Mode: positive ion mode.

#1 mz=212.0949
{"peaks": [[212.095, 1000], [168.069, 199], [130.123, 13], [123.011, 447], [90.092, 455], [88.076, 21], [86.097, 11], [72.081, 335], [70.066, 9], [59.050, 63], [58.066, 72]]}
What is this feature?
The ion is C7H18NO4S+. (p = 1.00). Retention 7.6 min. CE 50.
Peaks: 58.066 C3H8N+ (C4H10O4S lost); 59.050 C3H7O+ (C4H11NO3S lost); 72.081 C4H10N+ (C3H8O4S lost); 88.076 C4H10NO+ (C3H8O3S lost); 90.092 C4H12NO+ (C3H6O3S lost); 123.011 C3H7O3S+ (C4H11NO lost); 168.069 C5H14NO3S+ (C2H4O lost); 212.095 C7H18NO4S+ precursor
Ranked candidates for C7H17NO4S [M+H]+: C[N+](C)(CCO)CCCS(=O)(=O)[O-] 30%; none of these 70%

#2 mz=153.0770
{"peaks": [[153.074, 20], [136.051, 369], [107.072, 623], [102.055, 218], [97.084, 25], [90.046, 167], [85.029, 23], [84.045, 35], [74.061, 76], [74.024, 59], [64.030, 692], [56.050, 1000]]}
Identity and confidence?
Precursor loses NH3 to 136.051, CH2O2 to 107.072. Small ions: 136.051 C6H6N3O+, 102.055 C4H8NO2+, 74.061 C3H8NO+, 74.024 C2H4NO2+. Formula: undetermined. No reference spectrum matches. Retention 7.5 min. CE 50.

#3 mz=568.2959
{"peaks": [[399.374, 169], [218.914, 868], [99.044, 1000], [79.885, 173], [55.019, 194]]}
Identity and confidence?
Tentative composition C25H46NO13+. Some main peaks are unassigned, so the spectrum may be mixed. Retention 7.0 min. CE 50.

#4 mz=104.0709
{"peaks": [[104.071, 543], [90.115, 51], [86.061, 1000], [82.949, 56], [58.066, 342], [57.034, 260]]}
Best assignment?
Tentatively 3-aminoisobutanoic acid, CC(CN)C(=O)O (C4H9NO2, [M+H]+). (p = 0.62). Retention 7.6 min. CE 50.
Peaks: 57.034 C3H5O+ (CH5NO lost); 58.066 C3H8N+ (CH2O2 lost); 86.061 C4H8NO+ (H2O lost); 104.071 C4H10NO2+ precursor
Ranked candidates for C4H9NO2 [M+H]+: 3-aminoisobutanoic acid, CC(CN)C(=O)O 62%; none of these 38%

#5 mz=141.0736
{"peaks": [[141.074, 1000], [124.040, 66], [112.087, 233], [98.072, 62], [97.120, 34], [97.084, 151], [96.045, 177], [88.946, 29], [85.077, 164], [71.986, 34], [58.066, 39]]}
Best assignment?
Precursor loses CO2 to 97.084. Formula: undetermined. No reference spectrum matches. The spectrum may be mixed. Retention 7.0 min. CE 50.

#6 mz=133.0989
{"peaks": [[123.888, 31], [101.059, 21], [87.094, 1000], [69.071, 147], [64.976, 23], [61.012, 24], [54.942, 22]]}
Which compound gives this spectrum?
Precursor loses CH2O2 to 87.094. Small ions: 69.071 C5H9+. Formula: undetermined. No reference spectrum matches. Retention 7.4 min. CE 50.

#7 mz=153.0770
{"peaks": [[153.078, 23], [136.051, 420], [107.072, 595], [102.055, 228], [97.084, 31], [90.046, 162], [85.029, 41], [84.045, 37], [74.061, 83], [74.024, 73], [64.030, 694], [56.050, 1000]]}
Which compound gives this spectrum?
Precursor loses NH3 to 136.051, CH2O2 to 107.072. Small ions: 136.051 C6H6N3O+, 102.055 C4H8NO2+, 74.061 C3H8NO+, 74.024 C2H4NO2+. Formula: undetermined. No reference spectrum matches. Retention 7.2 min. CE 50.

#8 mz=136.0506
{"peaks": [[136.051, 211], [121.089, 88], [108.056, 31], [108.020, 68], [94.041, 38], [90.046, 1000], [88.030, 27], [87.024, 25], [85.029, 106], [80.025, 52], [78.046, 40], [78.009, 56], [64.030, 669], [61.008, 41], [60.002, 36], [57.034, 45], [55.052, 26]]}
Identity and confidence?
Precursor loses CH2O2 to 90.046. Small ions: 108.020 C4H2N3O+, 85.029 C4H5O2+, 80.025 C3H2N3+. Formula: undetermined. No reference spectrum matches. Retention 7.3 min. CE 50.

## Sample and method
Instrument: Q Exactive
Run type: pooled QC
Method: HILIC positive mode
This injection: chromatography: HILIC; SeQuant ZIC- pHILIC (150 x 2.1mm,5um); material: Bacterial cells
Study: Homarine catabolism: Ruegeria pomeroyi DSS-3 comparative metabolomics under homarine and glucose supported growth
